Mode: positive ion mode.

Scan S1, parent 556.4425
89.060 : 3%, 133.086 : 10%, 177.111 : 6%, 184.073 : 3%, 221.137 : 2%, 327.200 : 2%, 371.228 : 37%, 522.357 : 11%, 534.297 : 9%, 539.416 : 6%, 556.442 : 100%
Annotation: [M+NH4]+ of C28H58O9; a weak lead is Octaethylene glycol monododecyl ether, CCCCCCCCCCCCOCCOCCOCCOCCOCCOCCOCCOCCO or something close to it. Class: Organooxygen compounds. Estimated probability 0.69. Retention 1.5 min.
Fragment ions: m/z 89.060 C4H9O2+; m/z 133.086 C6H13O3+; m/z 327.200 C14H31O8+; m/z 371.228 C16H35O9+ (C12H27N lost); m/z 539.416 C28H59O9+ (NH3 lost); m/z 556.442 C28H62NO9+ (precursor)
Ranked candidates for C28H58O9 [M+NH4]+: Octaethylene glycol monododecyl ether, CCCCCCCCCCCCOCCOCCOCCOCCOCCOCCOCCOCCO 69%; other 31%

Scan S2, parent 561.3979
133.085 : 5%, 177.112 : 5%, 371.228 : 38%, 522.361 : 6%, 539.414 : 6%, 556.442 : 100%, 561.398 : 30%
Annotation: Ion formula probably C28H58NaO9+. Some main peaks are unassigned, so the spectrum may be mixed. Retention 1.5 min.

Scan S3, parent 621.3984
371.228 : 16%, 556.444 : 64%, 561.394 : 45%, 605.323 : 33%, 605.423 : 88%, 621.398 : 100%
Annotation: Ion formula probably C30H62KO10+. Another ion of the same compound would help confirm this. Some main peaks are unassigned, so the spectrum may be mixed. Retention 1.5 min.

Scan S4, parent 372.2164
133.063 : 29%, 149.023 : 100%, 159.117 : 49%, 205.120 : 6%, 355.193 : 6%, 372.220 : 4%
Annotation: Ion C22H30NO4+, likely [M+NH4]+ of C22H26O4; structure open. This scan alone may not settle the call. Estimated probability 0.90. Retention 1.5 min.
Fragment ions: m/z 149.023 C8H5O3+; m/z 159.117 C12H15+; m/z 372.220 C22H30NO4+ (precursor)

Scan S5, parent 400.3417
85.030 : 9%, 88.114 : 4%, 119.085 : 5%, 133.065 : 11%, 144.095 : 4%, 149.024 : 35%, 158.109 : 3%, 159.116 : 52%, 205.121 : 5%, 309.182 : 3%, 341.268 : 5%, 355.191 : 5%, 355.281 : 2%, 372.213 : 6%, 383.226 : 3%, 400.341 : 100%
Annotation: Ion formula probably C23H46NO4+. Class: Fatty Acyls. Estimated probability 0.68. Retention 1.5 min.
Fragment ions: m/z 119.085 C9H11+; m/z 133.065 C9H9O+; m/z 159.116 C12H15+; m/z 205.121 C13H17O2+ (C10H29NO2 lost); m/z 341.268 C20H37O4+ (C3H9N lost); m/z 400.341 C23H46NO4+ (precursor)

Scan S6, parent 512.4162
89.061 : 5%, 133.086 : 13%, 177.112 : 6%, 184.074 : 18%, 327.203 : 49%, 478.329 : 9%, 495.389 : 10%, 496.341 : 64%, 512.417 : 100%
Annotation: Ion C26H58NO8+, likely [M+NH4]+ of C26H54O8; structure open. Class: Organooxygen compounds. Estimated probability 0.98. Retention 1.6 min.
Fragment ions: m/z 89.061 C4H9O2+; m/z 133.086 C6H13O3+; m/z 177.112 C8H17O4+; m/z 184.074 C9H12O4+•; m/z 327.203 C14H31O8+ (C12H27N lost); m/z 495.389 C26H55O8+ (NH3 lost); m/z 512.417 C26H58NO8+ (precursor)
Ranked candidates for C26H54O8 [M+NH4]+: Dodecylheptaglycol, CCCCCCCCCCCCOCCOCCOCCOCCOCCOCCOCCO 24%; CCCCCCCCCCC(C)OCCOCCOCCOCCOCCOCCOCCO (in silico) 4%; CCCCCCCC(CCCC)OCCOCCOCCOCCOCCOCCOCCO 4%; other 68%

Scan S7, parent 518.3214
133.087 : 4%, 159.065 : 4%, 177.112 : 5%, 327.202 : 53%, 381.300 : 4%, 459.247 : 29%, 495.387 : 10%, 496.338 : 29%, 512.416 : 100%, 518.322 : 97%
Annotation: The ion is C24H50NNaO7P+. Retention 1.6 min.

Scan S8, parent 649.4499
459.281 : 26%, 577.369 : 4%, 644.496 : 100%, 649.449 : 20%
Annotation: The ion is C32H66NaO11+. Another ion of the same compound would help confirm this. Some main peaks are unassigned, so the spectrum may be mixed. Retention 1.6 min.

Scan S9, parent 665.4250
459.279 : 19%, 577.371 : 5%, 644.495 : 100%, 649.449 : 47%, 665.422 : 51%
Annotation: The ion is C32H66KO11+. Another ion of the same compound would help confirm this. Some main peaks are unassigned, so the spectrum may be mixed. Retention 1.6 min.

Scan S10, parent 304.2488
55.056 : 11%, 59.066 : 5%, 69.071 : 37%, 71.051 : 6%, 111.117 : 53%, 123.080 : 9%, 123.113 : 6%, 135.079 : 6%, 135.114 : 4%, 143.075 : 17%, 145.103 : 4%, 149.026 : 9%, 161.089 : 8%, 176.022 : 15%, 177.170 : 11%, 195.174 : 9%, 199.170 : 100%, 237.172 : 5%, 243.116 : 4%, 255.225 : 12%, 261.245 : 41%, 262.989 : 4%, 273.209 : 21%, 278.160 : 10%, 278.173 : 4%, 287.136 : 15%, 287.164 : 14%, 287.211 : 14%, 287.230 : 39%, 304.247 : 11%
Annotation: Ion formula probably C16H34NO4+. Retention 1.6 min.

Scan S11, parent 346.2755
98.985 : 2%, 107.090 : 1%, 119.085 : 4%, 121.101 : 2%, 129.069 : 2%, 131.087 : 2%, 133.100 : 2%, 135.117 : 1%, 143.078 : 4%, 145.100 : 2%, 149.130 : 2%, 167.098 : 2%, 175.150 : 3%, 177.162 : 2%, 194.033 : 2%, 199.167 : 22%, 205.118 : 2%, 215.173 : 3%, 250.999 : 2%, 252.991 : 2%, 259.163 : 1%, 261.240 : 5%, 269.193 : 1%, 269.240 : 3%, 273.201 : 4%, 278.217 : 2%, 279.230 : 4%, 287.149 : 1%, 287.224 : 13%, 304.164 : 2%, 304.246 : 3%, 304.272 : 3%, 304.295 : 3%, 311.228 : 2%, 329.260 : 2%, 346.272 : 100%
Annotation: Ion formula probably C22H36NO2+. Retention 1.6 min.

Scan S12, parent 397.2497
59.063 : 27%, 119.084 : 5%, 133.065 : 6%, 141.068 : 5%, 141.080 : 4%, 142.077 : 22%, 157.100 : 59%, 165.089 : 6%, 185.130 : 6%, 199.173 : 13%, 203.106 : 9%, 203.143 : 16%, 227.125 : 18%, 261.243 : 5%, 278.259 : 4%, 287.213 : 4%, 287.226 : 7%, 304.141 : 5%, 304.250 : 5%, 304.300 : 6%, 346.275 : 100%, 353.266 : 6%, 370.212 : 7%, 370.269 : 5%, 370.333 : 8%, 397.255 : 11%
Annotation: Ion formula probably C24H33N2O3+. This scan alone may not settle the call. Some main peaks are unassigned, so the spectrum may be mixed. Retention 1.6 min.

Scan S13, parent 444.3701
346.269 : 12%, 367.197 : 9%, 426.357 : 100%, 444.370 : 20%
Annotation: Ion formula probably C25H50NO5+. Estimated probability 0.61. Retention 1.6 min.
Fragment ions: m/z 426.357 C25H48NO4+ (H2O lost); m/z 444.370 C25H50NO5+ (precursor)

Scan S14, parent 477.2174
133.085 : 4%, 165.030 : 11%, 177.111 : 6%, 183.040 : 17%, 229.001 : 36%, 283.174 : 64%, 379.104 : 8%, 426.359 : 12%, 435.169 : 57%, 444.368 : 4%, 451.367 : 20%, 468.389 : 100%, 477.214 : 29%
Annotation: Ion formula probably C22H39O7P2+. This scan alone may not settle the call. Retention 1.6 min.

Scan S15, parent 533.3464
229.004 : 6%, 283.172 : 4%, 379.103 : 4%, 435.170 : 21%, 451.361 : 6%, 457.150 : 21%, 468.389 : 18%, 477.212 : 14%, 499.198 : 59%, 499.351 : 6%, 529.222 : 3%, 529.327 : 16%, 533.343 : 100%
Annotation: Ion formula probably C26H54KO8+. Another ion of the same compound would help confirm this. Some main peaks are unassigned, so the spectrum may be mixed. Retention 1.6 min.

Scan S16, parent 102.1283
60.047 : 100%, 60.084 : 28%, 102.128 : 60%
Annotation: Ion formula probably C6H16N+. Some main peaks are unassigned, so the spectrum may be mixed. Retention 1.6 min.

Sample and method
Sample origin: Mus musculus
Run details: genotype: Abca1/Abcg1 double knockout, cone specific; material: retinal tissue; time: 1 year old
Title: Metabolomics Workbench ST000682 - GNPS - Retinal tissue knockout to study efflux of cholesterol (AGCA1/G1 double KO - TY and LysM cre) - part II
Keywords: Metabolomics Workbench, ST000682, MS analysis
Accession: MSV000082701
